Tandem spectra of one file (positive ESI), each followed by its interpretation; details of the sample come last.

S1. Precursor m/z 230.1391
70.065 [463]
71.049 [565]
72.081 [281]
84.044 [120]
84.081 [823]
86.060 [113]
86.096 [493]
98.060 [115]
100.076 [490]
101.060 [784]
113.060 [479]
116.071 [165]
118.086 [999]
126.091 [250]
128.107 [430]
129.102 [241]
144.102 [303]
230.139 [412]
Likely formula C11H19NO4 ([M+H]+, ion C11H20NO4+). Confidence 0.89. RT 0.5 min.
Peak assignments: m/z 230.139 C11H20NO4+ precursor | m/z 144.102 C7H14NO2+ | m/z 128.107 C7H14NO+ | m/z 126.091 C7H12NO+ | m/z 118.086 C5H12NO2+ | m/z 116.071 C5H10NO2+ | m/z 113.060 C6H9O2+ | m/z 101.060 C5H9O2+ | m/z 100.076 C5H10NO+ | m/z 98.060 C5H8NO+ | m/z 86.096 C5H12N+ | m/z 86.060 C4H8NO+ | m/z 84.081 C5H10N+ | m/z 84.044 C4H6NO+ | m/z 72.081 C4H10N+ | m/z 71.049 C4H7O+ | m/z 70.065 C4H8N+
Structure candidates for C11H19NO4 [M+H]+, most likely first: 3-methyl-2-(5-oxohexanoylamino)butanoic acid, CC(=O)CCCC(=O)NC(C(=O)O)C(C)C: 0.26 | CCCC(=O)CC(=O)NC(C(=O)O)C(C)C (in silico): 0.04 | none of these: 0.70

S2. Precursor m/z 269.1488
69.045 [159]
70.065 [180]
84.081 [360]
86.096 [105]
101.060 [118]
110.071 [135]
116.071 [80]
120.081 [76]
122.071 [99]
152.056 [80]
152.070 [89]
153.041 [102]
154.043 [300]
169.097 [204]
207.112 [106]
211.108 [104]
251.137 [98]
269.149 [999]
Ion formula probably C13H21N2O4+. This spectrum alone may not be enough to confirm it. Confidence 0.51. RT 0.5 min.
Peak assignments: m/z 269.149 C13H21N2O4+ precursor | m/z 251.137 C13H19N2O3+ | m/z 211.108 C10H15N2O3+ | m/z 207.112 C11H15N2O2+ | m/z 169.097 C8H13N2O2+ | m/z 152.070 C8H10NO2+ | m/z 120.081 C8H10N+ | m/z 116.071 C5H10NO2+ | m/z 101.060 C5H9O2+ | m/z 86.096 C5H12N+ | m/z 84.081 C5H10N+ | m/z 70.065 C4H8N+ | m/z 69.045 C3H5N2+

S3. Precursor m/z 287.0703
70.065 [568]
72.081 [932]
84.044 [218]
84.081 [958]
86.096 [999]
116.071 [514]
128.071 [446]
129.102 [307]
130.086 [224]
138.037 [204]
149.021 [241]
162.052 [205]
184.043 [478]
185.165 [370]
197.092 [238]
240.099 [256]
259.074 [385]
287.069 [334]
Ranked ion formulas (unconfirmed): C11H15N2O5S+, score 0.30. Mass differences fit CO to 259.074. Fragments with one fitting formula: 116.071 C5H10NO2+, 86.096 C5H12N+, 84.081 C5H10N+, 84.044 C4H6NO+, 72.081 C4H10N+, 70.065 C4H8N+. RT 0.8 min.

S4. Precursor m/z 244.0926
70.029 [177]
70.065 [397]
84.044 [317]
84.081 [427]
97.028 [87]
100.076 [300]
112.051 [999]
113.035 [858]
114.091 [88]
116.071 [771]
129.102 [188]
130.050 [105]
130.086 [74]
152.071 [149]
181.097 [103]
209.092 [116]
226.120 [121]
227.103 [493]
Likely formula C9H13N3O5 ([M+H]+, ion C9H14N3O5+). Confidence 0.85. RT 0.4 min.
Peak assignments: m/z 152.071 C8H10NO2+ | m/z 130.050 C5H8NO3+ | m/z 129.102 C6H13N2O+ | m/z 116.071 C5H10NO2+ | m/z 114.091 C6H12NO+ | m/z 113.035 C4H5N2O2+ | m/z 112.051 C4H6N3O+ | m/z 100.076 C5H10NO+ | m/z 97.028 C5H5O2+ | m/z 84.081 C5H10N+ | m/z 84.044 C4H6NO+ | m/z 70.065 C4H8N+ | m/z 70.029 C3H4NO+

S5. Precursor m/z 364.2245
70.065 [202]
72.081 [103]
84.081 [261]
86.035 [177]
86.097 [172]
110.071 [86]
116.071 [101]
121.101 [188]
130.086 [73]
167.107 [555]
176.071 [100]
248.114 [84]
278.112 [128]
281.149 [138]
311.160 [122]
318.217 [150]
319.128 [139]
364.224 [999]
Ranked ion formulas (unconfirmed): C19H30N3O4+, score 0.16. Fragments with one fitting formula: 121.101 C9H13+, 116.071 C5H10NO2+, 86.097 C5H12N+, 84.081 C5H10N+, 72.081 C4H10N+, 70.065 C4H8N+. RT 0.7 min.

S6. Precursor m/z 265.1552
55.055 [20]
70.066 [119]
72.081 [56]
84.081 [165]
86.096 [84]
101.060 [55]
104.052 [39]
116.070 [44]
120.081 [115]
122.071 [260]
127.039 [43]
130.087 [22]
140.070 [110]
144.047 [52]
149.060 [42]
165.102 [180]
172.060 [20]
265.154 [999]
Likely formula C14H20N2O3 ([M+H]+, ion C14H21N2O3+). Confidence 0.74. RT 0.8 min.
Peak assignments: m/z 265.154 C14H21N2O3+ precursor | m/z 165.102 C9H13N2O+ | m/z 149.060 C9H9O2+ | m/z 140.070 C7H10NO2+ | m/z 127.039 C6H7O3+ | m/z 120.081 C8H10N+ | m/z 116.070 C5H10NO2+ | m/z 101.060 C5H9O2+ | m/z 86.096 C5H12N+ | m/z 84.081 C5H10N+ | m/z 72.081 C4H10N+ | m/z 70.066 C4H8N+ | m/z 55.055 C4H7+

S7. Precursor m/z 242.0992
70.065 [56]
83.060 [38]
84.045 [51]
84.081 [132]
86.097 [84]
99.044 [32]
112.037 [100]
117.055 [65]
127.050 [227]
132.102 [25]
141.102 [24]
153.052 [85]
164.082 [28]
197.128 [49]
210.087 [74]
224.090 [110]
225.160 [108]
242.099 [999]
Ion formula C9H17NNaO5+; adduct and structure open. Confidence 0.90. RT 0.6 min.
Peak assignments: m/z 242.099 C9H17NNaO5+ precursor | m/z 224.090 C9H15NNaO4+ | m/z 153.052 C6H10NaO3+ | m/z 132.102 C6H14NO2+ | m/z 117.055 C5H9O3+ | m/z 112.037 C3H7NNaO2+ | m/z 99.044 C5H7O2+ | m/z 86.097 C5H12N+ | m/z 84.081 C5H10N+ | m/z 84.045 C4H6NO+ | m/z 70.065 C4H8N+

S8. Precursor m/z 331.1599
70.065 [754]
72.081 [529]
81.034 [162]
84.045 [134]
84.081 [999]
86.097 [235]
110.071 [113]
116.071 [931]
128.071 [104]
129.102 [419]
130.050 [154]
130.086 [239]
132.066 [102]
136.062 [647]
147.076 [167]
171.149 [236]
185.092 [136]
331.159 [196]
Likely formula C13H22N4O6 ([M+H]+, ion C13H23N4O6+). Confidence 0.80. RT 0.4 min.
Peak assignments: m/z 331.159 C13H23N4O6+ precursor | m/z 185.092 C8H13N2O3+ | m/z 171.149 C9H19N2O+ | m/z 147.076 C5H11N2O3+ | m/z 132.066 C5H10NO3+ | m/z 130.050 C5H8NO3+ | m/z 129.102 C6H13N2O+ | m/z 128.071 C6H10NO2+ | m/z 116.071 C5H10NO2+ | m/z 110.071 C5H8N3+ | m/z 86.097 C5H12N+ | m/z 84.081 C5H10N+ | m/z 84.045 C4H6NO+ | m/z 81.034 C5H5O+ | m/z 72.081 C4H10N+ | m/z 70.065 C4H8N+

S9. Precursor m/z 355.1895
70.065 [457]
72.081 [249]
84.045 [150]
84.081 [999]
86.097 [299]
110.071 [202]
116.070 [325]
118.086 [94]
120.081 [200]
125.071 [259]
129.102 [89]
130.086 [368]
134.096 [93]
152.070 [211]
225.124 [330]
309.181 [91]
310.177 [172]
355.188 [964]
Ranked ion formulas (unconfirmed): C14H31N2O6S+, score 0.18. Fragments with one fitting formula: 134.096 C9H12N+, 120.081 C8H10N+, 118.086 C5H12NO2+, 116.070 C5H10NO2+, 86.097 C5H12N+, 84.081 C5H10N+, 84.045 C4H6NO+, 72.081 C4H10N+, 70.065 C4H8N+. RT 0.9 min.

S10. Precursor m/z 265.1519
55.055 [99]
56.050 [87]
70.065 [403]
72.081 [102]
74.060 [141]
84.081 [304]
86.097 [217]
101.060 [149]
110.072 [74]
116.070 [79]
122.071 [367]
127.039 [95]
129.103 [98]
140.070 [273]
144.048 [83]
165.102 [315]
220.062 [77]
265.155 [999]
Ion formula probably C14H21N2O3+. Confidence 0.72. RT 0.7 min.
Peak assignments: m/z 265.155 C14H21N2O3+ precursor | m/z 165.102 C9H13N2O+ | m/z 140.070 C7H10NO2+ | m/z 129.103 C6H13N2O+ | m/z 127.039 C6H7O3+ | m/z 116.070 C5H10NO2+ | m/z 101.060 C5H9O2+ | m/z 86.097 C5H12N+ | m/z 84.081 C5H10N+ | m/z 74.060 C3H8NO+ | m/z 72.081 C4H10N+ | m/z 70.065 C4H8N+ | m/z 56.050 C3H6N+ | m/z 55.055 C4H7+

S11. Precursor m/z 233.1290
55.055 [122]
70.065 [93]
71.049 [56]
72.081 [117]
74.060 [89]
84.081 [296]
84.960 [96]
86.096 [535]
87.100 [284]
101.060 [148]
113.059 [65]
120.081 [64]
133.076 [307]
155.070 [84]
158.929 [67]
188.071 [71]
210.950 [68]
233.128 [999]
Likely formula C13H16N2O2 ([M+H]+, ion C13H17N2O2+). Confidence 0.71. RT 0.8 min.
Peak assignments: m/z 233.128 C13H17N2O2+ precursor | m/z 188.071 C11H10NO2+ | m/z 133.076 C8H9N2+ | m/z 120.081 C8H10N+ | m/z 113.059 C6H9O2+ | m/z 101.060 C5H9O2+ | m/z 86.096 C5H12N+ | m/z 84.081 C5H10N+ | m/z 74.060 C3H8NO+ | m/z 72.081 C4H10N+ | m/z 71.049 C4H7O+ | m/z 70.065 C4H8N+ | m/z 55.055 C4H7+

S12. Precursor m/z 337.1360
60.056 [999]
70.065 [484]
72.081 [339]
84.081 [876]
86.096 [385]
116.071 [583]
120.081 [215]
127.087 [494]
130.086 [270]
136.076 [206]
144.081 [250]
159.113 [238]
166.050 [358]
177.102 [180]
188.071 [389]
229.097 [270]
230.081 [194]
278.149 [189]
Ranked ion formulas (unconfirmed): C14H22N2NaO6+, score 0.12. Fragments with one fitting formula: 144.081 C10H10N+, 120.081 C8H10N+, 116.071 C5H10NO2+, 86.096 C5H12N+, 84.081 C5H10N+, 72.081 C4H10N+, 70.065 C4H8N+. RT 0.9 min.

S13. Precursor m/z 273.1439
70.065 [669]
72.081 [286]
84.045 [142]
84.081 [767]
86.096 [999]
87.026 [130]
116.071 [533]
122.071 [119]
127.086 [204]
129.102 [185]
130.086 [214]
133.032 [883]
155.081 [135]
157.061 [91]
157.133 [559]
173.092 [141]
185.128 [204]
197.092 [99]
Likely formula C12H20N2O5 ([M+H]+, ion C12H21N2O5+). Confidence 0.89. RT 0.5 min.
Peak assignments: m/z 197.092 C9H13N2O3+ | m/z 185.128 C9H17N2O2+ | m/z 173.092 C7H13N2O3+ | m/z 157.133 C8H17N2O+ | m/z 157.061 C6H9N2O3+ | m/z 155.081 C7H11N2O2+ | m/z 129.102 C6H13N2O+ | m/z 127.086 C6H11N2O+ | m/z 116.071 C5H10NO2+ | m/z 86.096 C5H12N+ | m/z 84.081 C5H10N+ | m/z 84.045 C4H6NO+ | m/z 72.081 C4H10N+ | m/z 70.065 C4H8N+
Structure candidates for C12H20N2O5 [M+H]+, most likely first: NCCCCC(NC(=O)CC=CCC(=O)O)C(=O)O (in silico): 0.15 | NC(CCCCC(=O)O)C(=O)N1CCCC1C(=O)O: 0.06 | none of these: 0.79

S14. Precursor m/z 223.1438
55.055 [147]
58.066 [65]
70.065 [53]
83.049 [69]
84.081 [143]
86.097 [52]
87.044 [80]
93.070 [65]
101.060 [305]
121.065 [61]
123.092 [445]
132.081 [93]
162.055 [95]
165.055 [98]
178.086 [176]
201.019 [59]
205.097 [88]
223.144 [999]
Ion formula probably C12H19N2O2+. Confidence 0.67. RT 0.5 min.
Peak assignments: m/z 223.144 C12H19N2O2+ precursor | m/z 178.086 C10H12NO2+ | m/z 132.081 C9H10N+ | m/z 123.092 C7H11N2+ | m/z 121.065 C8H9O+ | m/z 101.060 C5H9O2+ | m/z 93.070 C7H9+ | m/z 87.044 C4H7O2+ | m/z 86.097 C5H12N+ | m/z 84.081 C5H10N+ | m/z 83.049 C5H7O+ | m/z 70.065 C4H8N+ | m/z 58.066 C3H8N+ | m/z 55.055 C4H7+

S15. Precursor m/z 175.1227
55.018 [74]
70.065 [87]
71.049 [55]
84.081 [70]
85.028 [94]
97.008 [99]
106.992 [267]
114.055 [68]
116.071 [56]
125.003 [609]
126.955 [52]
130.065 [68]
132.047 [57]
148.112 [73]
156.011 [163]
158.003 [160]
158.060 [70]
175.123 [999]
Ion formula probably C11H15N2+. May be an in-source fragment. Some main peaks are unassigned, so the spectrum may be mixed. RT 0.7 min.

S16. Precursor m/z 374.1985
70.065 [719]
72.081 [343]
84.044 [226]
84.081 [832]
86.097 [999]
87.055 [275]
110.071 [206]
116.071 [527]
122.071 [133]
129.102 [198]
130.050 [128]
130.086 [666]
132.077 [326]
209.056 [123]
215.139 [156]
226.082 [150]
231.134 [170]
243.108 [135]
Fragments with one fitting formula: 130.050 C5H8NO3+, 116.071 C5H10NO2+, 87.055 C3H7N2O+, 86.097 C5H12N+, 84.081 C5H10N+, 84.044 C4H6NO+, 72.081 C4H10N+, 70.065 C4H8N+. RT 0.6 min.

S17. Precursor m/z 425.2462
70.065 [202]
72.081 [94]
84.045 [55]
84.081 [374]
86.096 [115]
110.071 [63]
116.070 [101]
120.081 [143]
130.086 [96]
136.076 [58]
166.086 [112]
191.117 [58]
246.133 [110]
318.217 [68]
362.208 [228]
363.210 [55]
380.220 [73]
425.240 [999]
Fragments with one fitting formula: 120.081 C8H10N+, 116.070 C5H10NO2+, 86.096 C5H12N+, 84.081 C5H10N+, 84.045 C4H6NO+, 72.081 C4H10N+, 70.065 C4H8N+. RT 0.5 min.

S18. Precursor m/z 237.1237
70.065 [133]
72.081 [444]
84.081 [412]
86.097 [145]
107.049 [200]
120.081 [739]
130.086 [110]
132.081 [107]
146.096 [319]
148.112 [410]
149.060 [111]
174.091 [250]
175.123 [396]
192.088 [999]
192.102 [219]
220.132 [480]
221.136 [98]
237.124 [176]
Ion formula probably C12H17N2O3+. A better scan would help confirm this. Confidence 0.85. RT 0.7 min.
Peak assignments: m/z 237.124 C12H17N2O3+ precursor | m/z 192.102 C11H14NO2+ | m/z 175.123 C11H15N2+ | m/z 174.091 C11H12NO+ | m/z 149.060 C9H9O2+ | m/z 148.112 C10H14N+ | m/z 146.096 C10H12N+ | m/z 132.081 C9H10N+ | m/z 120.081 C8H10N+ | m/z 107.049 C7H7O+ | m/z 86.097 C5H12N+ | m/z 84.081 C5H10N+ | m/z 72.081 C4H10N+ | m/z 70.065 C4H8N+

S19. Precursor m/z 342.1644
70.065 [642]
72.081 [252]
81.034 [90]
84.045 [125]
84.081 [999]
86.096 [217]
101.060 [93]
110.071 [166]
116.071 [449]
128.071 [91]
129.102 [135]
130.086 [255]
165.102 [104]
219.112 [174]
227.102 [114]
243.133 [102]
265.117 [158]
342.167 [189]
Ranked ion formulas (unconfirmed): C15H24N3O6+, score 0.16. Fragments with one fitting formula: 116.071 C5H10NO2+, 86.096 C5H12N+, 84.081 C5H10N+, 84.045 C4H6NO+, 72.081 C4H10N+, 70.065 C4H8N+. RT 0.4 min.

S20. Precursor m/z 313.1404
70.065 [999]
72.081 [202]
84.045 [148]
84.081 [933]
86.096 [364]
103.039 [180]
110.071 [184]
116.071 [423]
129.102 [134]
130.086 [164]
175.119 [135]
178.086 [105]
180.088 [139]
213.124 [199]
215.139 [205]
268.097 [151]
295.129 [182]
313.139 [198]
Ion formula probably C14H21N2O6+. Confidence 0.53. RT 0.6 min.
Peak assignments: m/z 313.139 C14H21N2O6+ precursor | m/z 295.129 C14H19N2O5+ | m/z 215.139 C10H19N2O3+ | m/z 213.124 C10H17N2O3+ | m/z 180.088 C9H12N2O2+• | m/z 178.086 C10H12NO2+ | m/z 129.102 C6H13N2O+ | m/z 116.071 C5H10NO2+ | m/z 103.039 C4H7O3+ | m/z 86.096 C5H12N+ | m/z 84.081 C5H10N+ | m/z 84.045 C4H6NO+ | m/z 72.081 C4H10N+ | m/z 70.065 C4H8N+

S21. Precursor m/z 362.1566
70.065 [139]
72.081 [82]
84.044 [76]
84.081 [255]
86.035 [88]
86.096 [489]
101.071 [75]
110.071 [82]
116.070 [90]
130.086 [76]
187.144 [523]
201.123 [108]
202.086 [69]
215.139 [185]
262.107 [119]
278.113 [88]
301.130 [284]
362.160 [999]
Fragments with one fitting formula: 116.070 C5H10NO2+, 101.071 C4H9N2O+, 86.096 C5H12N+, 84.081 C5H10N+, 84.044 C4H6NO+, 72.081 C4H10N+, 70.065 C4H8N+. RT 0.5 min.

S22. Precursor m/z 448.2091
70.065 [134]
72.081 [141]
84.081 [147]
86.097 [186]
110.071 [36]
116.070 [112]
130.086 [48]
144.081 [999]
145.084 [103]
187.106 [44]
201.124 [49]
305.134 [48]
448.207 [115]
Fragments with one fitting formula: 144.081 C10H10N+, 116.070 C5H10NO2+, 86.097 C5H12N+, 84.081 C5H10N+, 72.081 C4H10N+, 70.065 C4H8N+. RT 0.8 min.

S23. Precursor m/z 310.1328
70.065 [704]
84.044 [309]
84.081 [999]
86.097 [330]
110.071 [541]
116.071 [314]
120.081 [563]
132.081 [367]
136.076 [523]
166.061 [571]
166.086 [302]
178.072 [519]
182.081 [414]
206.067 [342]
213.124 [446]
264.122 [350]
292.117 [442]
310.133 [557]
Fragments with one fitting formula: 132.081 C9H10N+, 120.081 C8H10N+, 116.071 C5H10NO2+, 86.097 C5H12N+, 84.081 C5H10N+, 84.044 C4H6NO+, 70.065 C4H8N+. RT 0.5 min.

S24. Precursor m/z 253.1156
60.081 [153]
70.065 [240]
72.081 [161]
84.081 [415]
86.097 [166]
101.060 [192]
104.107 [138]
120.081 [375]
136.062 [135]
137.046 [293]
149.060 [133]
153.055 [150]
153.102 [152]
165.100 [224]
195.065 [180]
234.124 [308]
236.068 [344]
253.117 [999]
[M+Na]+ of C10H18N2O4; best candidate, uncertain: N,N'-Diacetyl-lysine, CC(=O)NCCCCC(NC(C)=O)C(=O)O. Class: Carboxylic acids and derivatives. This ion alone may not settle the call. Confidence 0.63. RT 0.5 min.
Peak assignments: m/z 253.117 C10H18N2NaO4+ precursor | m/z 165.100 C7H14N2NaO+ | m/z 153.102 C8H13N2O+ | m/z 153.055 C8H9O3+ | m/z 149.060 C9H9O2+ | m/z 120.081 C8H10N+ | m/z 104.107 C5H14NO+ | m/z 101.060 C5H9O2+ | m/z 86.097 C5H12N+ | m/z 84.081 C5H10N+ | m/z 72.081 C4H10N+ | m/z 70.065 C4H8N+ | m/z 60.081 C3H10N+

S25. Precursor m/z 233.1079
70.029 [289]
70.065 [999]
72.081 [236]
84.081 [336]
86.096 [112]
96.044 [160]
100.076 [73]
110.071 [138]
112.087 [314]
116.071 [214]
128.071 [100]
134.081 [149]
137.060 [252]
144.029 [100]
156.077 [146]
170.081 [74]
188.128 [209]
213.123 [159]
Fragments with one fitting formula: 116.071 C5H10NO2+, 86.096 C5H12N+, 84.081 C5H10N+, 72.081 C4H10N+, 70.065 C4H8N+, 70.029 C3H4NO+. RT 0.5 min.

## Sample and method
Source: Mus musculus
Mass spectrometer: Q Exactive
Preparation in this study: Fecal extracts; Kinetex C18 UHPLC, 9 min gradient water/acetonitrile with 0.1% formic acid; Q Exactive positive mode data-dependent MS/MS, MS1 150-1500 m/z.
Method: C18 UHPLC, Q Exactive, positive mode
Material: feces
Strain: C57BL/6N
Dataset: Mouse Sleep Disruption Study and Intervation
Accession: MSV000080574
